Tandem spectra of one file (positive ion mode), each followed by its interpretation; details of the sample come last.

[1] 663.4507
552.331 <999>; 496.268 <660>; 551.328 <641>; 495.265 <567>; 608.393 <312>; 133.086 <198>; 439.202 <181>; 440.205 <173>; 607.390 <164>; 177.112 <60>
Assigned ions: 551.328 C34H48O4P+, 495.265 C30H40O4P+. Likely Tris(2,4-di-tert-butylphenyl)phosphate, CC(C)(C)c1ccc(OP(=O)(Oc2ccc(C(C)(C)C)cc2C(C)(C)C)Oc2ccc(C(C)(C)C)cc2C(C)(C)C)c(C(C)(C)C)c1 (C42H63O4P, [M+H]+). Retention time: 3.3 min.

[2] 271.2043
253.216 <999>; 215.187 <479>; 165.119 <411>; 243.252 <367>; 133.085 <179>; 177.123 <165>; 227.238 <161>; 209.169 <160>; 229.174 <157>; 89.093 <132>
Composition C19H27O+; not identified further. This scan alone may not settle the call. Some main peaks are unassigned, so the spectrum may be mixed. Retention time: 10.7 min.

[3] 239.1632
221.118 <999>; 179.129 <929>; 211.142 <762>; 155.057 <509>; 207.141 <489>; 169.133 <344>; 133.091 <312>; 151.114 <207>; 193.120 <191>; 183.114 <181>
Composition C14H23O3+; not identified further. This scan alone may not settle the call. Some main peaks are unassigned, so the spectrum may be mixed. Retention time: 2.9 min.

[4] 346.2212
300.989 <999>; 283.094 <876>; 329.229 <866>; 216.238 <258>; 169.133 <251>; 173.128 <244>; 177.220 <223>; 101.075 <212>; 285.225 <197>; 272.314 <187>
Low-mass fragments fit 173.128 C8H17N2O2+, 169.133 C9H17N2O+. Retention time: 0.4 min.

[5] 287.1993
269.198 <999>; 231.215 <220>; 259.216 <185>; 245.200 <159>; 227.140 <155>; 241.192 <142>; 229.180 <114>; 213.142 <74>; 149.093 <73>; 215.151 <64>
Composition C19H27O2+; not identified further. This scan alone may not settle the call. Some main peaks are unassigned, so the spectrum may be mixed. Retention time: 8.1 min.

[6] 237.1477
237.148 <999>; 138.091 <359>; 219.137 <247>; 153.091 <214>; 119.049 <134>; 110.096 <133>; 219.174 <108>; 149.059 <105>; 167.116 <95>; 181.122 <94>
Main product ions: 219.137 C14H19O2+, 181.122 C11H17O2+, 153.091 C9H13O2+, 149.059 C9H9O2+, 119.049 C8H7O+. Composition C14H21O3+; not identified further. Retention time: 9.3 min.

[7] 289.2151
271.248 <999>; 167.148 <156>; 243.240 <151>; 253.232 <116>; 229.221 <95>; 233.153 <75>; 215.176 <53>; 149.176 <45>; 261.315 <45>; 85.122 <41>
Composition C19H29O2+; not identified further. This scan alone may not settle the call. Some main peaks are unassigned, so the spectrum may be mixed. Retention time: 11.6 min.

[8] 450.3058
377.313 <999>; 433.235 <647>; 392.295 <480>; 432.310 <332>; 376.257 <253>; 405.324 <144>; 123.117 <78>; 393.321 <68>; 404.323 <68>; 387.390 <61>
Low-mass fragments fit 123.117 C9H15+. Retention time: 8.0 min.

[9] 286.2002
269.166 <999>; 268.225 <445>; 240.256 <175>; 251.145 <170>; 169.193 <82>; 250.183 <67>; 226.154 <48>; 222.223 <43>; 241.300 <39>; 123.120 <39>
Ion formula probably C15H28NO4+. Some main peaks are unassigned, so the spectrum may be mixed. Retention time: 5.4 min.

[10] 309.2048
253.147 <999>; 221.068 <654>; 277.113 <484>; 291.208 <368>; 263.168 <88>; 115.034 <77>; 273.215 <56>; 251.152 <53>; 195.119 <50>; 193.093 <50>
Composition C18H29O4+; not identified further. This scan alone may not settle the call. Some main peaks are unassigned, so the spectrum may be mixed. Retention time: 7.9 min.

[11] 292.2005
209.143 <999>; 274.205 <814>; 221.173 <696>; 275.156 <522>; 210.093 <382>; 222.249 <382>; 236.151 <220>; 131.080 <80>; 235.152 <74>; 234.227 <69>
Composition C16H26N3O2+; not identified further. This scan alone may not settle the call. Retention time: 5.6 min.

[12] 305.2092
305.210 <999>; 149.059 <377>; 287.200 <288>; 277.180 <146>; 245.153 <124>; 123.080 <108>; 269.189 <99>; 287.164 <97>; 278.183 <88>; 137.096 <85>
Main product ions: 287.200 C19H27O2+, 245.153 C16H21O2+, 149.059 C9H9O2+. C19H29O3+; most likely C19H28O3 as [M+H]+. No structure assigned. Retention time: 8.1 min.

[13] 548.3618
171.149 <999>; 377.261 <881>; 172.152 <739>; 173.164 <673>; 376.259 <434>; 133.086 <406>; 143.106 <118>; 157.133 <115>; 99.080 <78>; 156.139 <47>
Low-mass fragments fit 173.164 C9H21N2O+, 171.149 C9H19N2O+, 157.133 C8H17N2O+, 143.106 C8H15O2+, 133.086 C6H13O3+. Retention time: 4.6 min.

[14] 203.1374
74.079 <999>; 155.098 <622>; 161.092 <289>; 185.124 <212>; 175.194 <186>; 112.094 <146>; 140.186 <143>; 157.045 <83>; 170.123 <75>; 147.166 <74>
Losses from the precursor: C3H6 to 161.092. Low-mass fragments fit 161.092 C6H13N2O3+. Retention time: 6.8 min.

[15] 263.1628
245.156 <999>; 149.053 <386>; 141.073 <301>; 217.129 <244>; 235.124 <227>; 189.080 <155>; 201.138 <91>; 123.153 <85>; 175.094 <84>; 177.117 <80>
Composition C16H23O3+; not identified further. This scan alone may not settle the call. Some main peaks are unassigned, so the spectrum may be mixed. Retention time: 7.0 min.

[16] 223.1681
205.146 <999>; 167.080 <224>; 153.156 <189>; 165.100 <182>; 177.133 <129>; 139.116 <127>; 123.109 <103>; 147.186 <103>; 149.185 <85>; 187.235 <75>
Ion formula probably C14H23O2+. This scan alone may not settle the call. Retention time: 9.6 min.

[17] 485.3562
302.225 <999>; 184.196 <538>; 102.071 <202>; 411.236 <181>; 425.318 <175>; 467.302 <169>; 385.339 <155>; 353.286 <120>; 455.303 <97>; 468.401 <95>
Composition C26H49N2O6+; not identified further. This scan alone may not settle the call. Some main peaks are unassigned, so the spectrum may be mixed. Retention time: 5.9 min.

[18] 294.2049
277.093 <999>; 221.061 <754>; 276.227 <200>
Ion formula probably C17H28NO3+. Some main peaks are unassigned, so the spectrum may be mixed. Retention time: 8.7 min.

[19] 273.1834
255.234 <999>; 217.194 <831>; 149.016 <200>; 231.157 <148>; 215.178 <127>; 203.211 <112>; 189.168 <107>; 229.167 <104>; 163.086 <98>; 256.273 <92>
Composition C18H25O2+; not identified further. This scan alone may not settle the call. Retention time: 10.3 min.

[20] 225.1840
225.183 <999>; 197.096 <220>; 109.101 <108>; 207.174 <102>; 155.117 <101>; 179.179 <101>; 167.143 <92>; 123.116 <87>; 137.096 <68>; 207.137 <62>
Main product ions: 207.174 C14H23O+, 179.179 C13H23+, 167.143 C11H19O+, 109.101 C8H13+. C14H25O2+; most likely C14H24O2 as [M+H]+. No structure assigned. Retention time: 7.9 min.

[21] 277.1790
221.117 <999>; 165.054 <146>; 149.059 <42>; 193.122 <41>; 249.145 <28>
Main product ions: 221.117 C13H17O3+, 193.122 C12H17O2+, 165.054 C9H9O3+, 149.059 C9H9O2+. C17H25O3+; most likely C17H24O3 as [M+H]+. No structure assigned. Retention time: 3.7 min.

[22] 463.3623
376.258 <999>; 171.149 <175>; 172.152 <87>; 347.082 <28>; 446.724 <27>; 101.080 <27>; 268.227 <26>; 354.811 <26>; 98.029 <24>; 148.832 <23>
Tentative formulas, best first: C26H47N4O3+ (50% of fragment height). Low-mass fragments fit 171.149 C9H19N2O+. Retention time: 6.0 min.

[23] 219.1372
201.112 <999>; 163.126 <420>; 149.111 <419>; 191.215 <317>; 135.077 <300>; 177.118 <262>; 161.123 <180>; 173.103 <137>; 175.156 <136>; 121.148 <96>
Ion formula probably C14H19O2+. This scan alone may not settle the call. Some main peaks are unassigned, so the spectrum may be mixed. Retention time: 10.1 min.

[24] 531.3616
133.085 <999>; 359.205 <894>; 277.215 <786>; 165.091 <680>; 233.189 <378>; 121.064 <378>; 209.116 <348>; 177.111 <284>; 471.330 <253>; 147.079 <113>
Ion formula probably C27H51N2O8+. Retention time: 9.1 min.
Chance of each structure for C27H47NO8 [M+NH4]+: 0.20 CC(C)(C)CC(C)(C)c1ccc(OCCOCCOCCOCCOCCOCCOC(N)=O)cc1 (in silico) | 0.80 something else

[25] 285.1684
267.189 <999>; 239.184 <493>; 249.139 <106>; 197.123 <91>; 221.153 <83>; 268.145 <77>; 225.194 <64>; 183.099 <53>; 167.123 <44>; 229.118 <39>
Ion formula probably C15H25O5+. This scan alone may not settle the call. Some main peaks are unassigned, so the spectrum may be mixed. Retention time: 5.4 min.

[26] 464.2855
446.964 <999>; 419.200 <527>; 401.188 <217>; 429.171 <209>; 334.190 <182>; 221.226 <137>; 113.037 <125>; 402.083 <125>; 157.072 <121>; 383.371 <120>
No annotation. Retention time: 2.1 min.

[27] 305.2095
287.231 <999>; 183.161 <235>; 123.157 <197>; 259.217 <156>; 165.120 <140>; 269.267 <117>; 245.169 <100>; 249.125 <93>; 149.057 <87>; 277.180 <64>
Composition C19H29O3+; not identified further. This scan alone may not settle the call. Some main peaks are unassigned, so the spectrum may be mixed. Retention time: 9.5 min.

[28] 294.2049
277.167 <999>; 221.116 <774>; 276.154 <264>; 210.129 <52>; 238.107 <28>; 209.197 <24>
Ion formula probably C17H28NO3+. Retention time: 6.7 min.

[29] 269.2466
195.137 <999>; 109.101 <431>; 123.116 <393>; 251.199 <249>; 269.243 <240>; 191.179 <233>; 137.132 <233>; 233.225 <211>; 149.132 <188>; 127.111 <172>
Ion formula probably C17H33O2+. This spectrum alone may not be enough to confirm it. Retention time: 7.5 min.

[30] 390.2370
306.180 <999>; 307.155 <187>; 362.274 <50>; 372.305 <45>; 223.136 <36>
Tentative formulas, best first: C21H32N3O4+ (66% of fragment height). Retention time: 9.6 min.

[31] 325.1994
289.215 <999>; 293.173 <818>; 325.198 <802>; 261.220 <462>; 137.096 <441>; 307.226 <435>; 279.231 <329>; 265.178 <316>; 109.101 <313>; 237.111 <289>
Ion formula probably C18H29O5+. This spectrum alone may not be enough to confirm it. Retention time: 7.1 min.

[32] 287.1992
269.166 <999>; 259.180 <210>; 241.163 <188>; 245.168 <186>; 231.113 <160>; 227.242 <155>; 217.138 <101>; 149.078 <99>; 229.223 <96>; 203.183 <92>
Ion formula probably C19H27O2+. Another ion of the same compound would help confirm this. Some main peaks are unassigned, so the spectrum may be mixed. Retention time: 10.6 min.

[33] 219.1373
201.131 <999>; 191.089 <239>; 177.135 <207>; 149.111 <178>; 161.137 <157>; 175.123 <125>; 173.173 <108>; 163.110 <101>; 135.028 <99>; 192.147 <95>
Composition C14H19O2+; not identified further. This scan alone may not settle the call. Some main peaks are unassigned, so the spectrum may be mixed. Retention time: 5.9 min.

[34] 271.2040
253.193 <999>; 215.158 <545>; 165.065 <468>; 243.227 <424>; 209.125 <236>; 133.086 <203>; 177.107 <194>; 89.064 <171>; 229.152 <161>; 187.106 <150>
Ion formula probably C19H27O+. Some main peaks are unassigned, so the spectrum may be mixed. Retention time: 11.7 min.

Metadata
Source: Homo sapiens
MS platform: LTQ Orbitrap Velos
Study design: Primary human microvascular endothelial cells were infected with icMERS-CoV or mock-treated, and lipids were profiled over a 0 to 48 h time course. The design compares infected cells with time-matched mock controls to capture the host lipidome response.
Extract: MPLEx chloroform phase (lipids)
Method: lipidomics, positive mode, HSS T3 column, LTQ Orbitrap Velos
Treatment: icMERS-CoV infection
Material: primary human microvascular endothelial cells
Time: 24 h
Title: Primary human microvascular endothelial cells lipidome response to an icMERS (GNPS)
Tags: omics, lipidomics, MERS-CoV
